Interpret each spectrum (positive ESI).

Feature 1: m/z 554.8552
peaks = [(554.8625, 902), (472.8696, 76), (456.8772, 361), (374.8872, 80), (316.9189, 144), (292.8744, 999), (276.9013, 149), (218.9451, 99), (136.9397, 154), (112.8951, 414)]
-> Reads as inorganic or metal-containing ion. Estimated probability 0.80. It comes off at 25 s.

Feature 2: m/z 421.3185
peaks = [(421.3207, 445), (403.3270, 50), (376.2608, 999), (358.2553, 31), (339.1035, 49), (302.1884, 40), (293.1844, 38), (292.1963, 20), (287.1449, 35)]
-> Mass differences fit C2H7N to 376.2608. Ranked ion formulas (unconfirmed): C23H41N4O3+ (46% of fragment height). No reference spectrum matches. It comes off at 41 s.

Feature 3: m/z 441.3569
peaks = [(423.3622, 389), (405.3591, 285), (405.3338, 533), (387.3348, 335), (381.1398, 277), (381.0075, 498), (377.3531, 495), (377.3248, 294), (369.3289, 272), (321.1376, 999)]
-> Mass differences fit 2 H2O to 405.3338. No formula scored well. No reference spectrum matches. It comes off at 54 s.

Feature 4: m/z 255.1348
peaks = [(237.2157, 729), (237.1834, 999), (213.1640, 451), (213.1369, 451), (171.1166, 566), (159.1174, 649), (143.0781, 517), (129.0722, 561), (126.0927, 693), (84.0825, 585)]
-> Low-mass fragments fit 171.1166 C13H15+, 159.1174 C12H15+. No formula scored well. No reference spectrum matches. It comes off at 71 s.

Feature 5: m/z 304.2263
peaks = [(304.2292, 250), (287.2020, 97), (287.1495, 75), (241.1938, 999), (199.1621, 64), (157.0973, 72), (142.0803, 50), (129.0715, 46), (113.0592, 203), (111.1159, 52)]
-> Ranked ion formulas (unconfirmed): C19H30NO2+ (43% of fragment height). If C19H30NO2+: fragments: 287.2020 C19H27O2+, 241.1938 C18H25+, 113.0592 C6H9O2+, 111.1159 C8H15+. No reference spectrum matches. It comes off at 73 s.

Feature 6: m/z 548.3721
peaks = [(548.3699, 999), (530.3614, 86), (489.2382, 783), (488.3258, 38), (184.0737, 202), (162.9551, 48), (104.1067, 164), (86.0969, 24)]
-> A weak lead: LPC 20:2, C28H54NO7P, [M+H]+. It comes off at 112 s.

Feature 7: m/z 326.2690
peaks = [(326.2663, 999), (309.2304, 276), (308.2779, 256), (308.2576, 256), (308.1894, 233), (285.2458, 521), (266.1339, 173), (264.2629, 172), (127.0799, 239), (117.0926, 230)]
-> Ion formula C19H36NO3+; adduct and structure open. A better scan would help confirm this. It comes off at 135 s.

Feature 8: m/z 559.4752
peaks = [(559.4714, 999, "C36H63O4+ (precursor)"), (541.4625, 126, "C36H61O3+ loss of H2O"), (523.4554, 25), (520.2721, 24), (499.1700, 48), (417.3820, 22), (305.2479, 19, "C20H33O2+"), (277.2169, 13, "C18H29O2+"), (265.1769, 17), (169.1004, 14, "C13H13+")]
-> Ion formula probably C36H63O4+. Estimated probability 0.84. It comes off at 145 s.

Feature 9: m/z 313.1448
peaks = [(313.1425, 606, "C19H21O4+ (precursor)"), (296.1869, 49), (239.0664, 33), (205.1012, 86, "C16H13+"), (205.0833, 218), (149.0222, 999, "C8H5O3+"), (121.0258, 39), (91.0549, 758, "C7H7+")]
-> [M+H]+ of C19H20O4; probably Benzyl butyl phthalate, CCCCOC(=O)c1ccccc1C(=O)OCc1ccccc1 or a near isomer. Estimated probability 0.81. It comes off at 225 s.
Ranked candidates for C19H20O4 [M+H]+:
  Benzyl butyl phthalate, CCCCOC(=O)c1ccccc1C(=O)OCc1ccccc1: 45%
  other: 55%

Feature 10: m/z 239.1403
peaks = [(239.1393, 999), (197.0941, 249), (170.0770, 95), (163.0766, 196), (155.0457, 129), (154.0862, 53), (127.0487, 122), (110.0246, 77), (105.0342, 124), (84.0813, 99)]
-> Low-mass fragments fit 110.0246 C5H4NO2+, 84.0813 C5H10N+. Possible markers: 84.0813 (lysine or pipecolate immonium). No formula scored well. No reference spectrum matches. It comes off at 227 s.

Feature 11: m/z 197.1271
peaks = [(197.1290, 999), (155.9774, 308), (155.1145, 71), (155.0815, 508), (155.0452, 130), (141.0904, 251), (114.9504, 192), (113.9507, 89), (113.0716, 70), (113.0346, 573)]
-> No formula scored well. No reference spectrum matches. It comes off at 230 s.

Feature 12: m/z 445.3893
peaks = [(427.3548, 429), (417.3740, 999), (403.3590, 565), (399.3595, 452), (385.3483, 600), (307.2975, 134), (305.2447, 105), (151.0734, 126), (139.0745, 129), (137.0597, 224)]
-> No formula scored well. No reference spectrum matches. It comes off at 295 s.

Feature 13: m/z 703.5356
peaks = [(701.3356, 80), (685.5662, 144), (185.1676, 23), (184.9615, 42), (184.0728, 999, "C5H15NO4P+"), (124.9995, 88, "C2H6O4P+"), (86.0973, 35)]
-> A weak lead: SM 33:2;O3, C38H75N2O7P, [M+H]+. Estimated probability 0.59. It comes off at 352 s.

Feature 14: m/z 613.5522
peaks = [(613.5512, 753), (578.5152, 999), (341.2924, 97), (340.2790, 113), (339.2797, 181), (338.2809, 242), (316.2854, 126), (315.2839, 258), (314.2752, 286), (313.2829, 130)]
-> Mass differences fit H2O + NH3 to 578.5152. Ranked ion formulas (unconfirmed): C36H73N2O5+ (47% of fragment height). If C36H73N2O5+: peaks explained: 578.5152 C36H68NO4+, 313.2829 C18H37N2O2+. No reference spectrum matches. It comes off at 455 s.

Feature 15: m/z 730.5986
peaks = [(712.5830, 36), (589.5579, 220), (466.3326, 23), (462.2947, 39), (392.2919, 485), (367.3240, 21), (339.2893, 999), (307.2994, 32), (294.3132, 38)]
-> Ranked ion formulas (unconfirmed): C45H80NO6+ (79% of fragment height). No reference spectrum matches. It comes off at 463 s.

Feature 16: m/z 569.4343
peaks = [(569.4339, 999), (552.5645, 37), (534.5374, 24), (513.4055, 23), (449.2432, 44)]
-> Ion formula probably C35H62KO3+. This ion alone may not settle the call. It comes off at 494 s.

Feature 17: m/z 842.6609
peaks = [(824.7018, 119), (813.1174, 36), (784.5914, 41), (778.6055, 42, "C46H85NO6P+ loss of C2H8O2"), (654.6108, 34), (632.6370, 27), (185.0777, 115), (184.0722, 999, "C5H15NO4P+")]
-> Probably PC 40:2, C48H92NO8P, as [M+H]+. Estimated probability 0.84. It comes off at 498 s.

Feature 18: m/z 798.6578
peaks = [(798.6593, 999, "C50H88NO6+ (precursor)"), (781.6455, 27), (577.5162, 45, "C37H69O4+"), (575.5044, 264, "C37H67O4+"), (527.4078, 31, "C34H55O4+"), (525.3922, 101, "C34H53O4+"), (501.3966, 48, "C32H53O4+"), (391.2839, 62, "C24H39O4+"), (184.0732, 30, "C9H12O4+•"), (161.1350, 17)]
-> Ion formula probably C50H88NO6+. It comes off at 564 s.

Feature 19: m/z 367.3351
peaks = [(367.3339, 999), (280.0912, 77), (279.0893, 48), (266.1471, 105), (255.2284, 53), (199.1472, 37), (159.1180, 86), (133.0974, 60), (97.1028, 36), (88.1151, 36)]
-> No formula scored well. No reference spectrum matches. It comes off at 570 s.

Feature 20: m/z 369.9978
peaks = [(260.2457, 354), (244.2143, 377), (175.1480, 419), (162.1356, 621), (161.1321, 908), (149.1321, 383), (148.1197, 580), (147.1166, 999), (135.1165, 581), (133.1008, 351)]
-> Low-mass fragments fit 161.1321 C12H17+, 149.1321 C11H17+, 147.1166 C11H15+, 135.1165 C10H15+, 133.1008 C10H13+. No formula scored well. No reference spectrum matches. It comes off at 642 s.

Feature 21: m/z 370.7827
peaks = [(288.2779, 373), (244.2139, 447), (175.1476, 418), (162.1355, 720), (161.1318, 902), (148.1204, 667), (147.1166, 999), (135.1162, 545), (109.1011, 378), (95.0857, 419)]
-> Low-mass fragments fit 161.1318 C12H17+, 147.1166 C11H15+, 135.1162 C10H15+, 109.1011 C8H13+, 95.0857 C7H11+. No formula scored well. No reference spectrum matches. It comes off at 642 s.

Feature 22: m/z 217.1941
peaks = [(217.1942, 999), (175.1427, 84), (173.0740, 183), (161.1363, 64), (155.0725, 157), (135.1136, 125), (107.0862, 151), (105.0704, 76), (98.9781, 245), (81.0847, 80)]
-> Low-mass fragments fit 107.0862 C8H11+, 105.0704 C8H9+. No formula scored well. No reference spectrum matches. It comes off at 657 s.

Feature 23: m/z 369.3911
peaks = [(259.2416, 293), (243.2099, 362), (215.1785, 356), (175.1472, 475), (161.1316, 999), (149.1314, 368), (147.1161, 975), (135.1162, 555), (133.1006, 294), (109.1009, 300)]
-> Low-mass fragments fit 147.1161 C11H15+, 135.1162 C10H15+, 133.1006 C10H13+, 109.1009 C8H13+. No formula scored well. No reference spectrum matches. It comes off at 683 s.

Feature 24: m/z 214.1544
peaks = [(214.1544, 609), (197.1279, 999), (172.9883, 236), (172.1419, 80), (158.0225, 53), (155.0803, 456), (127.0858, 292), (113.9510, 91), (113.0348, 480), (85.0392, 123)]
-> Mass differences fit NH3 to 197.1279, C3H9N to 155.0803. Low-mass fragments fit 85.0392 C3H5N2O+. No formula scored well. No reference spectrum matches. It comes off at 718 s.

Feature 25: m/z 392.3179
peaks = [(280.1620, 72), (279.1595, 34), (168.0369, 60), (167.0333, 113), (150.0259, 518), (149.0228, 999, "C8H5O3+"), (121.0275, 21), (113.1323, 22), (71.0868, 30), (57.0720, 21)]
-> Ion formula probably C24H42NO3+. The call may need more than this one scan. Estimated probability 0.76. It comes off at 785 s.

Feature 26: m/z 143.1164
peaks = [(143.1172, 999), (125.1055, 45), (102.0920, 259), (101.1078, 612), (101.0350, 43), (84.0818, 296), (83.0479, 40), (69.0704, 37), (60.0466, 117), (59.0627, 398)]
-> Low-mass fragments fit 101.1078 C5H13N2+, 69.0704 C5H9+. No formula scored well. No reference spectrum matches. It comes off at 883 s.

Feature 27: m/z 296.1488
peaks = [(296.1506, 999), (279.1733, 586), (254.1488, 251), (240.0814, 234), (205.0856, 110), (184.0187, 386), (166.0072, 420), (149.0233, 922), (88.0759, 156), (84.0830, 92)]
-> Mass differences fit C3H9NO2 to 205.0856. Low-mass fragments fit 88.0759 C4H10NO+. No formula scored well. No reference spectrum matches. It comes off at 976 s.

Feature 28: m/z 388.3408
peaks = [(371.3167, 999, "C22H43O4+ loss of NH3"), (371.2268, 129), (355.0752, 126), (328.0824, 109), (259.1888, 190, "C14H27O4+ (piece *OC(=O)CCCCC(=O)OCC(CC)CCCC)"), (241.1805, 116), (147.0651, 172, "C6H11O4+"), (129.0537, 562, "C6H9O3+"), (111.0440, 178, "C6H7O2+"), (101.0593, 97, "C5H9O2+")]
-> Likely Di(2-ethylhexyl) adipate, CCCCC(CC)COC(=O)CCCCC(=O)OCC(CC)CCCC (C22H42O4, [M+NH4]+). Likely class: Fatty Acyls. Estimated probability 0.83. It comes off at 985 s.
Ranked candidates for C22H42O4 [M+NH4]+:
  Di(2-ethylhexyl) adipate, CCCCC(CC)COC(=O)CCCCC(=O)OCC(CC)CCCC: 83%
  Dioctyl adipate, CCCCCCCCOC(=O)CCCCC(=O)OCCCCCCCC: 7%
  other: 10%

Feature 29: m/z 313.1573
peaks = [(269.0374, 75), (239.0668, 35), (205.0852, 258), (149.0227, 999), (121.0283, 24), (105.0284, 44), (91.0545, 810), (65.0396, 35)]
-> Low-mass fragments fit 91.0545 C7H7+. Possible markers: 91.0545 (benzyl or tropylium). Ranked ion formulas (unconfirmed): C16H26O4P+ (72% of fragment height); C18H21N2O3+ (78% of fragment height). The first would be C16H25O4P as [M+H]+. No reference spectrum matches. It comes off at 1021 s.

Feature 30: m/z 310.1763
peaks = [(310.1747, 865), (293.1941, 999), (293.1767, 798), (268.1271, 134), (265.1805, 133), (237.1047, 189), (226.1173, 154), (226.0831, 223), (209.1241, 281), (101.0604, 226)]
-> Mass differences fit C3H6 to 268.1271. Low-mass fragments fit 101.0604 C5H9O2+. No formula scored well. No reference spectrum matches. It comes off at 1084 s.

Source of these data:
Sample origin: Homo sapiens
Study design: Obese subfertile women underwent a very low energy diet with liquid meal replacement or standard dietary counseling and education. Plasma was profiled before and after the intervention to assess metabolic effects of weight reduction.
Material: plasma
Study: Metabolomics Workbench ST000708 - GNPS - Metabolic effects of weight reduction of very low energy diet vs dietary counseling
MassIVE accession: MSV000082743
